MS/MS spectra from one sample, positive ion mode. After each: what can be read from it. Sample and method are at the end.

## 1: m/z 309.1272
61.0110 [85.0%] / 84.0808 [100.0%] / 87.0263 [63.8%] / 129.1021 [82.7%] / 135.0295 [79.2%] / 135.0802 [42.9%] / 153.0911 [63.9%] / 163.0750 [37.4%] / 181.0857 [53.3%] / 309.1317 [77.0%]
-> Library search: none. Ranked ion formulas (unconfirmed): C15H21N2O3S+ 0.57. Top candidate: [M+H]+ of C15H20N2O3S. By mass alone: 135.0802 C9H11O+, 129.1021 C6H13N2O+, 84.0808 C5H10N+. Possible markers: 84.0808 (lysine or pipecolate immonium). Eluted at 1.1 min.

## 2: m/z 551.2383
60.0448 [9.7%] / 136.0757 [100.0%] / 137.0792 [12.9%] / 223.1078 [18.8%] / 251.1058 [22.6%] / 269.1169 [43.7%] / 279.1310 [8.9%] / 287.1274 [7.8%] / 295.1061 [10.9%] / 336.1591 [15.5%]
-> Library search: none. No formula scored well. By mass alone: 136.0757 C8H10NO+, 60.0448 C2H6NO+. Possible markers: 136.0757 (tyrosine immonium). Eluted at 2.6 min.

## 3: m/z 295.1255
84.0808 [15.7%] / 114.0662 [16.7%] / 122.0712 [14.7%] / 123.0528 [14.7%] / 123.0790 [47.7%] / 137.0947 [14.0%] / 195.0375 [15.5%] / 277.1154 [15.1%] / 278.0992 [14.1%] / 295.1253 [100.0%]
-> C12H20N2NaO5+; most likely C12H20N2O5 as [M+Na]+. No structure assigned. This scan alone may not settle the call. (p = 0.80). Eluted at 0.5 min.

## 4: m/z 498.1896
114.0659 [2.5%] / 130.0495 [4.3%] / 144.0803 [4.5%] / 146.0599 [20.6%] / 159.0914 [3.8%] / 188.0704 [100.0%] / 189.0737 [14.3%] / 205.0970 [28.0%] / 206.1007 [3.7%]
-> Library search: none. Ranked ion formulas (unconfirmed): C22H32N3O8S+ 0.11. Eluted at 0.9 min.

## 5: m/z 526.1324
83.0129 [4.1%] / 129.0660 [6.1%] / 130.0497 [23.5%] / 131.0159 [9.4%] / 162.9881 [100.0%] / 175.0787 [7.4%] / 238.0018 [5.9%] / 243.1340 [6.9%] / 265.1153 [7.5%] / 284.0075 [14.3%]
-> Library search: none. No formula scored well. By mass alone: 130.0497 C5H8NO3+, 129.0660 C5H9N2O2+. Eluted at 1.8 min.

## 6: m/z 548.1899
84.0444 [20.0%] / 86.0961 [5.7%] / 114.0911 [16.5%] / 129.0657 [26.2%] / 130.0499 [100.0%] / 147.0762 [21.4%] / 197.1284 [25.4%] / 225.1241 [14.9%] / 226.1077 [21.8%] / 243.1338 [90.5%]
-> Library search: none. No formula scored well. By mass alone: 147.0762 C5H11N2O3+, 130.0499 C5H8NO3+, 129.0657 C5H9N2O2+, 114.0911 C6H12NO+, 86.0961 C5H12N+, 84.0444 C4H6NO+. Possible markers: 84.0444 (glutamate or glutamine fragment). Eluted at 1.9 min.

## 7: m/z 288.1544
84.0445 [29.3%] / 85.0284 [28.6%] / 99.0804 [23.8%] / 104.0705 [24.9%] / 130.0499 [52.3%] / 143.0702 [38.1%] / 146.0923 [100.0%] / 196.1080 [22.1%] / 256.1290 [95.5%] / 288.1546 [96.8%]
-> Tentative composition C12H22N3O5+. (p = 0.65). Eluted at 0.7 min.

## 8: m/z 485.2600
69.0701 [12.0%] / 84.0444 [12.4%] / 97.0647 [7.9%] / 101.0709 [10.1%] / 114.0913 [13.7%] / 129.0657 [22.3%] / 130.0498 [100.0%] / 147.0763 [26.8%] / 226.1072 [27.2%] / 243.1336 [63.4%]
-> Tentative composition C22H37N4O8+. (p = 0.83). Eluted at 1.5 min.

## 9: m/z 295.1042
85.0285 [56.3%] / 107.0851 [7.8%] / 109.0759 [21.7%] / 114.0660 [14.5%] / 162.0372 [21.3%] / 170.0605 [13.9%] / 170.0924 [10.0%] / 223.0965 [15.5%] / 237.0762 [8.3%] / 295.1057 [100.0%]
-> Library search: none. No formula scored well. By mass alone: 114.0660 C4H8N3O+, 109.0759 C6H9N2+, 107.0851 C8H11+, 85.0285 C4H5O2+. Eluted at 2.6 min.

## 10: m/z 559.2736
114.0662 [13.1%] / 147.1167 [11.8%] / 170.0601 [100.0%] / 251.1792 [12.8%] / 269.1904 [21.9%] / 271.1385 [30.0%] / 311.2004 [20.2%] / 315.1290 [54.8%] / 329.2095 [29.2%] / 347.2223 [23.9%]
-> Tentative composition C27H43O12+. (p = 0.61). Eluted at 3.1 min.

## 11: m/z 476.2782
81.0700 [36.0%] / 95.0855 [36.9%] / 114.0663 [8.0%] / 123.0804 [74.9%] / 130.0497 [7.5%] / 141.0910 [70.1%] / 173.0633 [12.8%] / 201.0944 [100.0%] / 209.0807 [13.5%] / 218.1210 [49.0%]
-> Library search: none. Ranked ion formulas (unconfirmed): C22H42N3O6S+ 0.44. By mass alone: 141.0910 C8H13O2+, 130.0497 C5H8NO3+, 123.0804 C8H11O+, 95.0855 C7H11+, 81.0700 C6H9+. Eluted at 2.9 min.

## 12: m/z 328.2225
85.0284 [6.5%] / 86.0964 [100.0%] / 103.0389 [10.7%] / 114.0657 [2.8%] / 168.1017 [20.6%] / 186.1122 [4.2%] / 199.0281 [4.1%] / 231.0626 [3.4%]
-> C16H30N3O4+; most likely C16H29N3O4 as [M+H]+. No structure assigned. (p = 0.71). Eluted at 1.9 min.

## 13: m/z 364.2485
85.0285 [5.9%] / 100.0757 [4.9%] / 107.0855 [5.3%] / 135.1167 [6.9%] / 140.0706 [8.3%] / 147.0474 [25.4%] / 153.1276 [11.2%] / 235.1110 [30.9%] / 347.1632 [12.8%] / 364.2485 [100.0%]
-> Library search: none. No formula scored well. By mass alone: 153.1276 C10H17O+, 140.0706 C7H10NO2+, 135.1167 C10H15+, 107.0855 C8H11+, 100.0757 C5H10NO+, 85.0285 C4H5O2+. Eluted at 2.5 min.

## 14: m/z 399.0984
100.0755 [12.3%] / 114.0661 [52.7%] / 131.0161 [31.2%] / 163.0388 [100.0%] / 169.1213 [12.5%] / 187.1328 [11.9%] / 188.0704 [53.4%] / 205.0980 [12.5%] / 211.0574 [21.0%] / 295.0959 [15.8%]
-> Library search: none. No formula scored well. By mass alone: 114.0661 C4H8N3O+. Eluted at 1.0 min.

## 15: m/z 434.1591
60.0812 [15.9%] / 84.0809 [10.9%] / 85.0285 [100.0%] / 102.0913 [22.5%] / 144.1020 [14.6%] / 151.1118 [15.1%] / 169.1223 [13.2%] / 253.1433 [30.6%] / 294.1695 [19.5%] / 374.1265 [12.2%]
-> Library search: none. Ranked ion formulas (unconfirmed): C17H28N3O8S+ 0.51. Top candidate: [M+H]+ of C17H27N3O8S. By mass alone: 169.1223 C10H17O2+, 151.1118 C10H15O+, 144.1020 C7H14NO2+, 102.0913 C5H12NO+, 85.0285 C4H5O2+, 84.0809 C5H10N+, 60.0812 C3H10N+. Possible markers: 85.0285 (the acylcarnitine marker). Eluted at 2.8 min.

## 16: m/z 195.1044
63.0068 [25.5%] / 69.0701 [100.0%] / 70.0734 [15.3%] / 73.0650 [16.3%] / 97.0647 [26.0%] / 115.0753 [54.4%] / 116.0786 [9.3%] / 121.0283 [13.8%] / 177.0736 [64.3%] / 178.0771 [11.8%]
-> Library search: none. No formula scored well. By mass alone: 73.0650 C4H9O+. Eluted at 1.7 min.

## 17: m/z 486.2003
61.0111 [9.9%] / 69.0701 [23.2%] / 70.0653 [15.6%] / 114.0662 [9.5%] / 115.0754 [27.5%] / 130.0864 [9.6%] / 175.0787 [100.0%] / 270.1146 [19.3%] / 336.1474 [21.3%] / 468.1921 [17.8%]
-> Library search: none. Ranked ion formulas (unconfirmed): C20H32N5O7S+ 0.09. By mass alone: 130.0864 C6H12NO2+, 115.0754 C6H11O2+, 114.0662 C4H8N3O+, 70.0653 C4H8N+, 69.0701 C5H9+. Possible markers: 70.0653 (proline immonium). Eluted at 2.1 min.

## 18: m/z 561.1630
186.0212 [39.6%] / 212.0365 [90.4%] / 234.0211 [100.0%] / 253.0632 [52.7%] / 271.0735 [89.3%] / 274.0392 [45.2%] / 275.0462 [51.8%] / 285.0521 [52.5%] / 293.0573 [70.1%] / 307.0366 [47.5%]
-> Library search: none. No formula scored well. Eluted at 1.5 min.

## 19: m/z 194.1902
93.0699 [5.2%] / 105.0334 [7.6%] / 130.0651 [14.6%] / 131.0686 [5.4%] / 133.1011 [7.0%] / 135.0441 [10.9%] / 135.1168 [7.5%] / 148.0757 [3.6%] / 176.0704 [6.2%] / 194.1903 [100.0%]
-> Tentative composition C13H24N+. Eluted at 2.5 min.

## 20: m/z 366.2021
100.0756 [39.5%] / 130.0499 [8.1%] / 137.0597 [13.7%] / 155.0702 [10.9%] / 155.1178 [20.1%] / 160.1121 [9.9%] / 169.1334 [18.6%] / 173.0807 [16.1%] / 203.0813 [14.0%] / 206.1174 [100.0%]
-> C18H28N3O5+; most likely C18H27N3O5 as [M+H]+. No structure assigned. (p = 0.78). Eluted at 1.4 min.
Possible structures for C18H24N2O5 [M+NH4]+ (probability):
  Enalaprilat, CC(NC(CCc1ccccc1)C(=O)O)C(=O)N1CCCC1C(=O)O 0.14
  something else 0.86

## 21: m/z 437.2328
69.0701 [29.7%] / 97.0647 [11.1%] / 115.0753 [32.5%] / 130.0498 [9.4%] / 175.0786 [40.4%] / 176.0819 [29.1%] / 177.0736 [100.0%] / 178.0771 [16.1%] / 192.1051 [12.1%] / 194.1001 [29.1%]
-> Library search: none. No formula scored well. By mass alone: 130.0498 C5H8NO3+, 115.0753 C6H11O2+, 97.0647 C6H9O+, 69.0701 C5H9+. Eluted at 1.8 min.

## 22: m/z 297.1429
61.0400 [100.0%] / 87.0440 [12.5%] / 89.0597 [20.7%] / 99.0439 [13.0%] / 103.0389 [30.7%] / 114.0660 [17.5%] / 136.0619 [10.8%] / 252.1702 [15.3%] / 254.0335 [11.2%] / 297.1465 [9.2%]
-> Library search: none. No formula scored well. By mass alone: 114.0660 C4H8N3O+, 103.0389 C4H7O3+, 99.0439 C5H7O2+, 89.0597 C4H9O2+, 87.0440 C4H7O2+. Possible markers: 89.0597 (polyethylene glycol unit). Eluted at 1.5 min.

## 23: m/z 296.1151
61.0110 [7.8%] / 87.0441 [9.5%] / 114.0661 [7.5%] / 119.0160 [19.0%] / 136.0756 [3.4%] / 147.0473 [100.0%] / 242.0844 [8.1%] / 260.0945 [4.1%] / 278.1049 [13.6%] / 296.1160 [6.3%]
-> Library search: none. Ranked ion formulas (unconfirmed): C11H22NO6S+ 0.23. Neutral losses: H2O to 278.1049. By mass alone: 114.0661 C4H8N3O+, 87.0441 C4H7O2+. Eluted at 0.4 min.

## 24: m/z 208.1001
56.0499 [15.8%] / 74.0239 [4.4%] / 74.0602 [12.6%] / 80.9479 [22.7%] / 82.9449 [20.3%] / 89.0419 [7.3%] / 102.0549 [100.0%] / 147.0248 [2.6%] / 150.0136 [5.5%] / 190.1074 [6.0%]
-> C8H18NO3S+; most likely C8H17NO3S as [M+H]+. No structure assigned. (p = 0.80). Eluted at 0.2 min.
Possible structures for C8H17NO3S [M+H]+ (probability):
  2-amino-4-butylsulfinylbutanoic acid, CCCCS(=O)CCC(N)C(=O)O 0.16
  something else 0.84

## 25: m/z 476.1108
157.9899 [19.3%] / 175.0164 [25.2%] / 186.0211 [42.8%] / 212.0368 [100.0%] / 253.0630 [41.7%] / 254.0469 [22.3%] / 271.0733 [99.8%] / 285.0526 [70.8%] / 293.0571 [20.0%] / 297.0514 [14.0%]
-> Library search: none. Ranked ion formulas (unconfirmed): C21H22N3O8S+ 0.16. Eluted at 1.4 min.

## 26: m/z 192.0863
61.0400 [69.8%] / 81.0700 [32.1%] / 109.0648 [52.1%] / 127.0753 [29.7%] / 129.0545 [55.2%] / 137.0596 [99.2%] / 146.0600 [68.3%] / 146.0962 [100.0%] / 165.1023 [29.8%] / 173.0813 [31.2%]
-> Tentative composition C8H16NO2S+. What was isolated is the M+2 isotope of that ion. Eluted at 0.6 min.

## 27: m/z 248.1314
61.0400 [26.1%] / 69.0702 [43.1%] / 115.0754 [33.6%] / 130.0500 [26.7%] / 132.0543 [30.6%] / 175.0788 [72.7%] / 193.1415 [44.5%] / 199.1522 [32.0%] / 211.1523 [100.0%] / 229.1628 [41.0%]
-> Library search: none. No formula scored well. By mass alone: 130.0500 C5H8NO3+, 115.0754 C6H11O2+, 69.0702 C5H9+. Eluted at 2.3 min.

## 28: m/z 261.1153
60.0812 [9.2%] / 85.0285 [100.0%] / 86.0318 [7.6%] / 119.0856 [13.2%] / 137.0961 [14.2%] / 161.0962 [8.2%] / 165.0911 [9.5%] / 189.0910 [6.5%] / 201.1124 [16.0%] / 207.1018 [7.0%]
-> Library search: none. Ranked ion formulas (unconfirmed): C12H21O4S+ 0.59. By mass alone: 137.0961 C9H13O+, 119.0856 C9H11+, 85.0285 C4H5O2+. Possible markers: 85.0285 (the acylcarnitine marker). Eluted at 2.7 min.

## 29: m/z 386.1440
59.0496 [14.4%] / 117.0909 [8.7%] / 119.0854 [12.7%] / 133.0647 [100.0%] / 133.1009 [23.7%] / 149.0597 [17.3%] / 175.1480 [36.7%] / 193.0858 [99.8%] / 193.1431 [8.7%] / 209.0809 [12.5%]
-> Tentative composition C17H24NO9+. This ion alone may not settle the call. (p = 0.83). Eluted at 2.0 min.

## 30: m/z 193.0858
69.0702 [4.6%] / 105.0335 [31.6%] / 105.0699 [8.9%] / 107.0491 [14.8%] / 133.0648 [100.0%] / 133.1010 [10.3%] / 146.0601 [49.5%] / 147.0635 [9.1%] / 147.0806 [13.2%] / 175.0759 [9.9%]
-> C11H13O3+; most likely C11H12O3 as [M+H]+. No structure assigned. (p = 0.85). Eluted at 2.3 min.

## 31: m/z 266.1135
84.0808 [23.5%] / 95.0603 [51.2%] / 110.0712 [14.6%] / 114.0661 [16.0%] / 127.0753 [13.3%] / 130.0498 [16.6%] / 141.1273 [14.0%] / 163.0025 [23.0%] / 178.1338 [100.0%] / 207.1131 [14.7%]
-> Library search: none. Ranked ion formulas (unconfirmed): C12H16N3O4+ 0.41. By mass alone: 141.1273 C9H17O+, 130.0498 C5H8NO3+, 127.0753 C7H11O2+, 114.0661 C4H8N3O+, 110.0712 C5H8N3+, 95.0603 C5H7N2+, 84.0808 C5H10N+. Possible markers: 84.0808 (lysine or pipecolate immonium). Eluted at 0.7 min.

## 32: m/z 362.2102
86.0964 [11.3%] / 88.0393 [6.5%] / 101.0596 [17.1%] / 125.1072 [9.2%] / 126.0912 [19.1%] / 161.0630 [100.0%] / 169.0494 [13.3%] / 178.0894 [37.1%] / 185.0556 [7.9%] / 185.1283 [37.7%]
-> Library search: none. Ranked ion formulas (unconfirmed): C16H32N3O4S+ 0.40. By mass alone: 126.0912 C7H12NO+, 125.1072 C7H13N2+, 101.0596 C5H9O2+, 88.0393 C3H6NO2+, 86.0964 C5H12N+. Eluted at 0.7 min.

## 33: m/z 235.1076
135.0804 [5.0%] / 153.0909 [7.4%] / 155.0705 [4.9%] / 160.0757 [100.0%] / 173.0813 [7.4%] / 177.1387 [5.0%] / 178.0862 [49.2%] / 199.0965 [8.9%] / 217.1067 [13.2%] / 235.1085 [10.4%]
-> C12H15N2O3+; most likely C12H14N2O3 as [M+H]+. No structure assigned. (p = 0.84). Eluted at 2.7 min.

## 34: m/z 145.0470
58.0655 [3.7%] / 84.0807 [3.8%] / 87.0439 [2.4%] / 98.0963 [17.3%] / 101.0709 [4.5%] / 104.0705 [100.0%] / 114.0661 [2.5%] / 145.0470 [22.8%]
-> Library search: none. No formula scored well. Eluted at 0.3 min.

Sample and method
Organism or sample type: Homo sapiens
Mass spectrometer: Q Exactive
Preparation in this study: Urine analyzed by C18 reversed-phase UHPLC on a Q Exactive mass spectrometer in positive ionization mode.
Clinical group: type 1 diabetes
Method: C18 RP-UHPLC positive mode, Q Exactive
Material: urine
Project: SEED Grants - - Urine
